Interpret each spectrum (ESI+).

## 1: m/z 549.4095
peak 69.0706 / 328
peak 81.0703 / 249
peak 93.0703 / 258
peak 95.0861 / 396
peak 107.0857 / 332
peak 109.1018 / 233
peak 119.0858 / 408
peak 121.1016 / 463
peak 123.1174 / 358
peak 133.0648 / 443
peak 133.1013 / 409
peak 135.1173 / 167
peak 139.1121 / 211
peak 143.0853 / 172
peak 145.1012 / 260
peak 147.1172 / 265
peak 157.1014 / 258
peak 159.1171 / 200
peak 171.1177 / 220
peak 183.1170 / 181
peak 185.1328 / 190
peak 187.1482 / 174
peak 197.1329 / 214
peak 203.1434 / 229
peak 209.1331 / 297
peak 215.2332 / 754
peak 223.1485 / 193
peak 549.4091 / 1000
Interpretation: Tentative composition C40H53O+. Confidence 0.76. Elutes at 7.6 min.
Peak assignments: 69.0706 C5H9+; 81.0703 C6H9+; 93.0703 C7H9+; 95.0861 C7H11+; 107.0857 C8H11+; 109.1018 C8H13+; 119.0858 C9H11+; 121.1016 C9H13+; 123.1174 C9H15+; 133.0648 C9H9O+; 133.1013 C10H13+; 135.1173 C10H15+; 139.1121 C9H15O+; 143.0853 C11H11+; 145.1012 C11H13+; 147.1172 C11H15+; 157.1014 C12H13+; 159.1171 C12H15+; 171.1177 C13H15+; 183.1170 C14H15+; 185.1328 C14H17+; 187.1482 C14H19+; 197.1329 C15H17+; 203.1434 C14H19O+; 209.1331 C16H17+; 223.1485 C17H19+; 549.4091 C40H53O+ (precursor)

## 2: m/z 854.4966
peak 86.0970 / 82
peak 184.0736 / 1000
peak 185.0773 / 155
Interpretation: Probably PS 42:11, C48H72NO10P, as [M+H]+. This scan alone may not settle the call. Confidence 0.74. Elutes at 7.6 min.
Peak assignments: 86.0970 C5H12N+; 184.0736 C5H15NO4P+

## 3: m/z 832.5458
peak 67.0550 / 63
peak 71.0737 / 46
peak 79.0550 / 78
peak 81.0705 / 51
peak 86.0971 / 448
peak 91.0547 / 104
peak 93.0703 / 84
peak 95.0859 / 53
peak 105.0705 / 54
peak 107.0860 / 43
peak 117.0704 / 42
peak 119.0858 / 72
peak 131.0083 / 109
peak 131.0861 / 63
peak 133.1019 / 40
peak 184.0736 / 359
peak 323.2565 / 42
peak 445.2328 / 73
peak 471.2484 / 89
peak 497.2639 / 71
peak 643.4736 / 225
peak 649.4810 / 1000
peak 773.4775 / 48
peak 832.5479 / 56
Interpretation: Small ions: 131.0861 C10H11+, 119.0858 C9H11+, 105.0705 C8H9+, 95.0859 C7H11+, 93.0703 C7H9+, 91.0547 C7H7+, 86.0971 C5H12N+, 81.0705 C6H9+, 79.0550 C6H7+, 67.0550 C5H7+. No formula scored well. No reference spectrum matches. Elutes at 7.6 min.

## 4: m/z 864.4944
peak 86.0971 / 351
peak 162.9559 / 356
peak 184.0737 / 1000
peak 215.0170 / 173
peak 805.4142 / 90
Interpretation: Probably PC 40:10, C48H76NO8P, as [M+K]+. This ion alone may not settle the call. Confidence 0.82. Elutes at 7.6 min.
Peak assignments: 86.0971 C5H12N+; 162.9559 C2H5KO4P+

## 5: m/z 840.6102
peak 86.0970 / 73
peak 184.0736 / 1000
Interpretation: Tentative composition C47H87NO9P+. Confidence 0.50. Elutes at 7.6 min.
Peak assignments: 86.0970 C5H12N+; 184.0736 C5H15NO4P+

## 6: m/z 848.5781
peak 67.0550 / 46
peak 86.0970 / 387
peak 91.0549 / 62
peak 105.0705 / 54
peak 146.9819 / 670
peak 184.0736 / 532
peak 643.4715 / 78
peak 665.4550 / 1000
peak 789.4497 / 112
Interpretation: Probably PC 38:4;O, C46H84NO9P, as [M+Na]+. This ion alone may not settle the call. Confidence 0.79. The spectrum may be mixed. Elutes at 7.7 min.
Peak assignments: 67.0550 C5H7+; 86.0970 C5H12N+; 91.0549 C7H7+; 105.0705 C8H9+; 146.9819 C2H5NaO4P+

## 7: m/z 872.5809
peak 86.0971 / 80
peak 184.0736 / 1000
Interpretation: Probably PC 42:9;O, C50H82NO9P, as [M+H]+. Confidence 0.88. Elutes at 7.7 min.
Peak assignments: 86.0971 C5H12N+; 184.0736 C5H15NO4P+

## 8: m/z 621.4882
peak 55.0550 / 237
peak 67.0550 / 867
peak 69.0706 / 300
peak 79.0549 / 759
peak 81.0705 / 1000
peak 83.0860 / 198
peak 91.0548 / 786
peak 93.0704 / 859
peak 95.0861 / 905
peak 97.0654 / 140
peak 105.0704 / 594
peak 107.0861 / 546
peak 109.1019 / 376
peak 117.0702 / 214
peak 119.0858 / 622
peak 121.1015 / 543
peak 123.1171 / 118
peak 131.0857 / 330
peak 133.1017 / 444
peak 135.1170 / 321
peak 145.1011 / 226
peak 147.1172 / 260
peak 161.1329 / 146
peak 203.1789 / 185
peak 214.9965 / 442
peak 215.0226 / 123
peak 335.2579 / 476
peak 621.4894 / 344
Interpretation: Tentative composition C41H65O4+. Elutes at 7.8 min.
Peak assignments: 55.0550 C4H7+; 67.0550 C5H7+; 69.0706 C5H9+; 79.0549 C6H7+; 81.0705 C6H9+; 83.0860 C6H11+; 91.0548 C7H7+; 93.0704 C7H9+; 95.0861 C7H11+; 97.0654 C6H9O+; 105.0704 C8H9+; 107.0861 C8H11+; 109.1019 C8H13+; 117.0702 C9H9+; 119.0858 C9H11+; 121.1015 C9H13+; 123.1171 C9H15+; 131.0857 C10H11+; 133.1017 C10H13+; 135.1170 C10H15+; 145.1011 C11H13+; 147.1172 C11H15+; 161.1329 C12H17+; 621.4894 C41H65O4+ (precursor)

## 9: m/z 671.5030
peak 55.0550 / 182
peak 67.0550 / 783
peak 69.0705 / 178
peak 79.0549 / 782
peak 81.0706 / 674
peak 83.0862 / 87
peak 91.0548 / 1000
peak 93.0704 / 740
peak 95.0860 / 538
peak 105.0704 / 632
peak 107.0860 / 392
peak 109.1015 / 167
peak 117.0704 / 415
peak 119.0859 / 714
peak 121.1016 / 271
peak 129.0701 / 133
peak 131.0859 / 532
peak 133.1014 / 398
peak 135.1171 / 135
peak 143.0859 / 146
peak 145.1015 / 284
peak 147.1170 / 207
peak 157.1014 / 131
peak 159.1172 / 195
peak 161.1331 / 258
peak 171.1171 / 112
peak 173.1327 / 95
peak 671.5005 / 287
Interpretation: Tentative composition C45H67O4+. Elutes at 7.8 min.
Peak assignments: 55.0550 C4H7+; 67.0550 C5H7+; 69.0705 C5H9+; 79.0549 C6H7+; 81.0706 C6H9+; 83.0862 C6H11+; 91.0548 C7H7+; 93.0704 C7H9+; 95.0860 C7H11+; 105.0704 C8H9+; 107.0860 C8H11+; 109.1015 C8H13+; 117.0704 C9H9+; 119.0859 C9H11+; 121.1016 C9H13+; 129.0701 C10H9+; 131.0859 C10H11+; 133.1014 C10H13+; 135.1171 C10H15+; 143.0859 C11H11+; 145.1015 C11H13+; 147.1170 C11H15+; 157.1014 C12H13+; 159.1172 C12H15+; 161.1331 C12H17+; 171.1171 C13H15+; 173.1327 C13H17+; 671.5005 C45H67O4+ (precursor)

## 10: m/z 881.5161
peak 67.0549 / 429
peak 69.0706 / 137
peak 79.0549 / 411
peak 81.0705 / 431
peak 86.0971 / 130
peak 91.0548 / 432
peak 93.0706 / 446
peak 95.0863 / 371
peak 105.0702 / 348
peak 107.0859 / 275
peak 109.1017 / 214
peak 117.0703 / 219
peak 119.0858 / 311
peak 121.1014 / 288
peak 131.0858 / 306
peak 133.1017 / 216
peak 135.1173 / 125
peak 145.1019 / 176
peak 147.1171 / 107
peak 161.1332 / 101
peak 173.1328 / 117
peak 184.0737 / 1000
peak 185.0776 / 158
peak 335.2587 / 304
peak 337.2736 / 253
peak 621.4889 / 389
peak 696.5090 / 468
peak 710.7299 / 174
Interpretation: Small ions: 173.1328 C13H17+, 161.1332 C12H17+, 147.1171 C11H15+, 145.1019 C11H13+, 135.1173 C10H15+, 133.1017 C10H13+, 131.0858 C10H11+, 121.1014 C9H13+, 119.0858 C9H11+, 117.0703 C9H9+, 109.1017 C8H13+, 107.0859 C8H11+, 105.0702 C8H9+, 95.0863 C7H11+, 93.0706 C7H9+, 91.0548 C7H7+, 86.0971 C5H12N+, 81.0705 C6H9+, 79.0549 C6H7+, 69.0706 C5H9+, 67.0549 C5H7+. Often a marker: 91.0548 (benzyl or tropylium); isomers are possible. No formula scored well. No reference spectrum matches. Elutes at 7.8 min.

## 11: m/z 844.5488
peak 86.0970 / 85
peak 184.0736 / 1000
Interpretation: Tentative composition C46H80NNaO9P+. Confidence 0.64. Elutes at 7.9 min.
Peak assignments: 86.0970 C5H12N+

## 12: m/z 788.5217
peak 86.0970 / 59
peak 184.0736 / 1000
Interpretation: Tentative composition C45H75NO8P+. Confidence 0.82. Elutes at 7.9 min.
Peak assignments: 86.0970 C5H12N+; 184.0736 C5H15NO4P+

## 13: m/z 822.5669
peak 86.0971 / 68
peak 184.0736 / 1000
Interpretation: Ion C46H81NO9P+, likely [M+H]+ of C46H80NO9P; structure open. Confidence 0.90. Elutes at 7.9 min.
Peak assignments: 86.0971 C5H12N+; 184.0736 C5H15NO4P+

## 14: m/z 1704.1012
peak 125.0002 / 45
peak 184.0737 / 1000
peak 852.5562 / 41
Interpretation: Probably PC 42:11, C50H78NO8P, as [2M+H]+. This ion alone may not settle the call. Confidence 0.77. Elutes at 8.0 min.
Peak assignments: 125.0002 C2H6O4P+; 184.0737 C5H15NO4P+

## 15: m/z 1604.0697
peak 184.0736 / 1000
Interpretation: Probably PC 38:8, C46H76NO8P, as [2M+H]+. This ion alone may not settle the call. Confidence 0.74. Elutes at 8.0 min.
Peak assignments: 184.0736 C5H15NO4P+

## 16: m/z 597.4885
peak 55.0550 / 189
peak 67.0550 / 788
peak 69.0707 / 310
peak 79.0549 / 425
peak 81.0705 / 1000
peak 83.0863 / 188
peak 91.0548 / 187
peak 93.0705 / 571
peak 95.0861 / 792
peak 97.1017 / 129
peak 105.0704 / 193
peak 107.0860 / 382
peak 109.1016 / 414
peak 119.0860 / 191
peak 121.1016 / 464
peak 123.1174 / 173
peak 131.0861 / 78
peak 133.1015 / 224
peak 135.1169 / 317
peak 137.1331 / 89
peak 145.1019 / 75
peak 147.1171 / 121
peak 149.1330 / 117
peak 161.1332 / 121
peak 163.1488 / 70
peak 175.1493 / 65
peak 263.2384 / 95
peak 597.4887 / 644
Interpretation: Tentative composition C39H65O4+. Elutes at 8.0 min.
Peak assignments: 55.0550 C4H7+; 67.0550 C5H7+; 69.0707 C5H9+; 79.0549 C6H7+; 81.0705 C6H9+; 83.0863 C6H11+; 91.0548 C7H7+; 93.0705 C7H9+; 95.0861 C7H11+; 97.1017 C7H13+; 105.0704 C8H9+; 107.0860 C8H11+; 109.1016 C8H13+; 119.0860 C9H11+; 121.1016 C9H13+; 123.1174 C9H15+; 131.0861 C10H11+; 133.1015 C10H13+; 135.1169 C10H15+; 137.1331 C10H17+; 145.1019 C11H13+; 147.1171 C11H15+; 149.1330 C11H17+; 161.1332 C12H17+; 163.1488 C12H19+; 175.1493 C13H19+; 263.2384 C18H31O+; 597.4887 C39H65O4+ (precursor)

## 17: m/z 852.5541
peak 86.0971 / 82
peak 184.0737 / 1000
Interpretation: Probably PC 42:11, C50H78NO8P, as [M+H]+. This ion alone may not settle the call. Confidence 0.86. Elutes at 8.0 min.
Peak assignments: 86.0971 C5H12N+; 184.0737 C5H15NO4P+

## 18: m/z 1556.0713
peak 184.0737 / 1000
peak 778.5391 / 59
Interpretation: Probably PC 36:6, C44H76NO8P, as [2M+H]+. This ion alone may not settle the call. Confidence 0.90. Elutes at 8.0 min.
Peak assignments: 184.0737 C5H15NO4P+

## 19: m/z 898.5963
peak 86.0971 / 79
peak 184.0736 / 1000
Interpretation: Probably PC 44:10;O, C52H84NO9P, as [M+H]+. Confidence 0.84. Elutes at 8.1 min.
Peak assignments: 86.0971 C5H12N+; 184.0736 C5H15NO4P+

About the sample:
Organism: Danio rerio
Instrument: Thermo Q Exactive HF-X Orbitrap
Time: 4 weeks
Genotype: wild type
Method: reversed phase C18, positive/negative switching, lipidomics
Material: muscle
Sample: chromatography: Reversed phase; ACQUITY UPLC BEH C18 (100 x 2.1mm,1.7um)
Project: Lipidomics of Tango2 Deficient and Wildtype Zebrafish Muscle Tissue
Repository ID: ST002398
